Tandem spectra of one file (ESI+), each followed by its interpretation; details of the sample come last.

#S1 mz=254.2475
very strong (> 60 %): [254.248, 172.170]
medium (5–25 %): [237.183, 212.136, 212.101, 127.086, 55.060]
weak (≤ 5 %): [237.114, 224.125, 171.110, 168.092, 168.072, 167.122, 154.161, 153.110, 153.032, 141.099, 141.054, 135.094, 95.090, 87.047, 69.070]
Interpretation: C16H32NO+; most likely C16H31NO as [M+H]+. No structure assigned. Confidence 0.81. RT 82 s.
Peaks:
- 172.170 C10H22NO+ (loss of C6H10)
- 254.248 C16H32NO+ (precursor)

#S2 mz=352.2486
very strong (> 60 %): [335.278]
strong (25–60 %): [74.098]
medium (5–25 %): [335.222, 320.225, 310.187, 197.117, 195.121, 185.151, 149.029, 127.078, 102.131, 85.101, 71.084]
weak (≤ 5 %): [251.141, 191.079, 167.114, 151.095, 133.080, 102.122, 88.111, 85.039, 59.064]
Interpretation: Losses from the precursor: NH3 to 335.222. Fragments with one fitting formula: 85.101 C6H13+. RT 70 s.

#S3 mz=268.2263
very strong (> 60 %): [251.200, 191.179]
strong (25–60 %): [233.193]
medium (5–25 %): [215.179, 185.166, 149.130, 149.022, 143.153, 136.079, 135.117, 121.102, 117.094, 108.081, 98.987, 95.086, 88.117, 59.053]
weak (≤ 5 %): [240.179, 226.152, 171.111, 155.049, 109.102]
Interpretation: [M+NH4]+ of C16H26O2; best candidate, uncertain: Sclareolide, CC1(C)CCCC2(C)C1CCC1(C)OC(=O)CC12. Confidence 0.51. RT 72 s.
Peaks:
- 95.086 C7H11+
- 109.102 C8H13+
- 121.102 C9H13+
- 135.117 C10H15+
- 191.179 C14H23+ (loss of C2H7NO2)
- 215.179 C16H23+ (loss of 2 H2O + NH3)
- 251.200 C16H27O2+ (loss of NH3)
Chance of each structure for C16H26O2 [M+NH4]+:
- Sclareolide, CC1(C)CCCC2(C)C1CCC1(C)OC(=O)CC12: 0.51
- CC1CC2C(C)(C)CCCC2(C)C2CC(=O)OC12: 0.03
- none of these: 0.46

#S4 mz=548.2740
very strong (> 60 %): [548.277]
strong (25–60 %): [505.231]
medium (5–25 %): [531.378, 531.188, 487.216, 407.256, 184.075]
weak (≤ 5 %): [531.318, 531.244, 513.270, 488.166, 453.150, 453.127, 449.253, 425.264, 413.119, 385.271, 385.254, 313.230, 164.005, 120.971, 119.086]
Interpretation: The ion is C27H44NNaO7P+. This ion alone may not settle the call. RT 79 s.

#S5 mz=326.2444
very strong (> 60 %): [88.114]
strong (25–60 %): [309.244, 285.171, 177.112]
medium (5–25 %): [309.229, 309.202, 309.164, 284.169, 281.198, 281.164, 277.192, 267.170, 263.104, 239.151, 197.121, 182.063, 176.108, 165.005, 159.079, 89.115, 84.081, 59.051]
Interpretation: Losses from the precursor: C3H9N to 267.170. Fragments with one fitting formula: 84.081 C5H10N+. RT 70 s.

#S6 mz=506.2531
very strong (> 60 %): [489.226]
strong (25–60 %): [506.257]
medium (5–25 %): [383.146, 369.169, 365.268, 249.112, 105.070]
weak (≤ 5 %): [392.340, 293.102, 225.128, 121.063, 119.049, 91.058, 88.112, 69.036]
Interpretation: Tentative composition C30H36NO6+. Confidence 0.57. RT 84 s.
Peaks:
- 105.070 C8H9+
- 119.049 C8H7O+
- 249.112 C14H17O4+
- 369.169 C22H25O5+
- 383.146 C22H23O6+
- 489.226 C30H33O6+ (loss of NH3)
- 506.257 C30H36NO6+ (precursor)

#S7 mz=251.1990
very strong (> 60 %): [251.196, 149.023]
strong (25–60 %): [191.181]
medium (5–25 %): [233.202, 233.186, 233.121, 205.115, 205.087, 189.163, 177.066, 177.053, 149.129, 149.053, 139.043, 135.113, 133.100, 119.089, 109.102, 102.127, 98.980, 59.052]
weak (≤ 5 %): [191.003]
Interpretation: Fragments with one fitting formula: 102.127 C6H16N+. RT 70 s.

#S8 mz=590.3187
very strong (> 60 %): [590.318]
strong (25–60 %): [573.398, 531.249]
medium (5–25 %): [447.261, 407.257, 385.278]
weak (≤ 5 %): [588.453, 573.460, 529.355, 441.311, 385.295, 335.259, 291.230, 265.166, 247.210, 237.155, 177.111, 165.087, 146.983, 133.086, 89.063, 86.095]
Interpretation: Likely the lipid LPC 22:6 (C30H50NO7P, [M+Na]+). Confidence 0.71. RT 74 s.
Peaks:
- 165.087 C8H14NaO2+
- 335.259 C21H35O3+
- 531.249 C27H41NaO7P+ (loss of C3H9N)
- 590.318 C30H50NNaO7P+ (precursor)

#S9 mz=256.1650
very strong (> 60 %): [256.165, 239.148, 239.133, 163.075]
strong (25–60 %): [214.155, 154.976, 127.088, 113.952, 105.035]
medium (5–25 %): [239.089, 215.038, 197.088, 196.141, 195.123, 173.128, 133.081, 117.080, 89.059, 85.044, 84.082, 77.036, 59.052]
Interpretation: Losses from the precursor: C2H2O to 214.155. Fragments with one fitting formula: 127.088 C6H11N2O+, 89.059 C4H9O2+, 84.082 C5H10N+. Possible markers: 89.059 (polyethylene glycol unit), 84.082 (lysine or pipecolate immonium). RT 77 s.

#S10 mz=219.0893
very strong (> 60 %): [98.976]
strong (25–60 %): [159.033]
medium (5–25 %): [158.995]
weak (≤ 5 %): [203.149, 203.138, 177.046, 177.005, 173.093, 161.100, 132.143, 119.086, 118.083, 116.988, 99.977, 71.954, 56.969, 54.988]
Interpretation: Likely metal adduct ion. Confidence 0.71. RT 81 s.

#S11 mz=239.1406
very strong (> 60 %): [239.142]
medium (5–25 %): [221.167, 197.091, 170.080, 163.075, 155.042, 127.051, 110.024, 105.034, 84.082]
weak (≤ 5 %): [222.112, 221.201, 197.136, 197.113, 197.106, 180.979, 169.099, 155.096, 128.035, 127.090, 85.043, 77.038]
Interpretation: Fragments with one fitting formula: 128.035 C5H6NO3+, 110.024 C5H4NO2+. RT 67 s.

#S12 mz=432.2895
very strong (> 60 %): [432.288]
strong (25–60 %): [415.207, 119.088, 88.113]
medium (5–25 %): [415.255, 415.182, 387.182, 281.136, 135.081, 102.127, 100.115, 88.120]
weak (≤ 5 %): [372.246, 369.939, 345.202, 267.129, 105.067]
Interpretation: Fragments with one fitting formula: 102.127 C6H16N+, 88.113 C5H14N+. RT 71 s.

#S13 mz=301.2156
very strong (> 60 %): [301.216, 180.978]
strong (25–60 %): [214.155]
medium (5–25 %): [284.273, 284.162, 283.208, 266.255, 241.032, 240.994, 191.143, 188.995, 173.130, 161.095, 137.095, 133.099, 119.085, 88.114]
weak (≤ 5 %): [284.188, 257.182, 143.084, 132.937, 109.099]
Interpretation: Tentative composition C20H29O2+. RT 88 s.

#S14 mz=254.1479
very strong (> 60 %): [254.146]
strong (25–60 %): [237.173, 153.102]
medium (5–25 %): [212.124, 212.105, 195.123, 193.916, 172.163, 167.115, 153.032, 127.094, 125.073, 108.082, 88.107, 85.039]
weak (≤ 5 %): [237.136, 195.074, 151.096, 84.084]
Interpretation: Fragments with one fitting formula: 85.039 C3H5N2O+. RT 70 s.

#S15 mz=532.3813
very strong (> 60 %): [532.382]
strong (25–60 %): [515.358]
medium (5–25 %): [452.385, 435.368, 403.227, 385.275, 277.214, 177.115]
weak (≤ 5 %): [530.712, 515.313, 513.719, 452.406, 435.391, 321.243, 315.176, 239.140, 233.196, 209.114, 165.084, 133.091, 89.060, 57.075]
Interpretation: [M+NH4]+ of C28H50O8; best candidate, uncertain: CC(C)(C)CC(C)(C)c1ccc(OCCOCCOCCOCCOCCOCCOCCO)cc1. Likely class: Benzene and substituted derivatives. This scan alone may not settle the call. Confidence 0.63. RT 69 s.
Peaks:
- 385.275 C25H37O3+
- 435.368 C24H51O6+ (loss of C4H3NO2)
- 515.358 C28H51O8+ (loss of NH3)
- 532.382 C28H54NO8+ (precursor)
Chance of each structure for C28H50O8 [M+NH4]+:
- CC(C)(C)CC(C)(C)c1ccc(OCCOCCOCCOCCOCCOCCOCCO)cc1: 0.63
- none of these: 0.37

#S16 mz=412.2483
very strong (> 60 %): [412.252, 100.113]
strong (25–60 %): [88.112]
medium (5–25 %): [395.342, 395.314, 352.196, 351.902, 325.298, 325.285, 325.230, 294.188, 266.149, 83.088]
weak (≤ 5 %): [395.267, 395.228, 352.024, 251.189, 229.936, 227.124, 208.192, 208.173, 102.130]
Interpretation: Fragments with one fitting formula: 100.113 C6H14N+, 88.112 C5H14N+. RT 81 s.

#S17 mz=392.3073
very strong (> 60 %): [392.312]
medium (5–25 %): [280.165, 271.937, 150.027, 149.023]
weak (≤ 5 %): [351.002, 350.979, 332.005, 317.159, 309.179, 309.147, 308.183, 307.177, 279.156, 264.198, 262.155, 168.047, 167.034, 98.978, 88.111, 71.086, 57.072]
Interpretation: Fragments with one fitting formula: 88.111 C5H14N+, 71.086 C5H11+. RT 75 s.

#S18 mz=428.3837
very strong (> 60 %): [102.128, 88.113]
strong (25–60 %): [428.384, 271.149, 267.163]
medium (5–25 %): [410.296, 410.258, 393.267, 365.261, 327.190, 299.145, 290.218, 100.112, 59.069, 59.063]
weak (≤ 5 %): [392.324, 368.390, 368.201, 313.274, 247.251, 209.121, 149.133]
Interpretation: Fragments with one fitting formula: 102.128 C6H16N+, 100.112 C6H14N+, 88.113 C5H14N+. RT 81 s.

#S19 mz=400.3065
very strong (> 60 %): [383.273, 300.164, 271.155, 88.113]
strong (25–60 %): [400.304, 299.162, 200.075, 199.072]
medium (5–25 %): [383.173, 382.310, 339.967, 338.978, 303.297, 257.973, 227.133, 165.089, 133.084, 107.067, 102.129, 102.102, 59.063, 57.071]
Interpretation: Tentative composition C22H42NO5+. This scan alone may not settle the call. RT 75 s.

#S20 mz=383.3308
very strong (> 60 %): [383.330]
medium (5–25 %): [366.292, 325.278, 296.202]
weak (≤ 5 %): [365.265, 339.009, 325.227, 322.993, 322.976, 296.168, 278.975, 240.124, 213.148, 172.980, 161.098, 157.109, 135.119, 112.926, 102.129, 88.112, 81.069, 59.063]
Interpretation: Fragments with one fitting formula: 102.129 C6H16N+, 88.112 C5H14N+. RT 75 s.

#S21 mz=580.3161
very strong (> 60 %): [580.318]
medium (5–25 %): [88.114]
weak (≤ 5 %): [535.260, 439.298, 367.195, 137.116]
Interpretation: Losses from the precursor: C2H7N to 535.260, C2H8NO4P to 439.298. RT 74 s.

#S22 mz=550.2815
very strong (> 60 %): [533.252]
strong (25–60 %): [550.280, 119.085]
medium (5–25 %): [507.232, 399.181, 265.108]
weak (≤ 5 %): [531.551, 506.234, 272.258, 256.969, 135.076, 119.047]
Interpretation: Tentative composition C32H40NO7+. Confidence 0.58. RT 76 s.
Peaks:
- 119.085 C9H11+
- 265.108 C14H17O5+
- 399.181 C23H27O6+
- 533.252 C32H37O7+ (loss of NH3)
- 550.280 C32H40NO7+ (precursor)

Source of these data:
Sample origin: Mus musculus
Health: diabetic
Material: retina
Enos background: +/+
Genotype: db/db
Project: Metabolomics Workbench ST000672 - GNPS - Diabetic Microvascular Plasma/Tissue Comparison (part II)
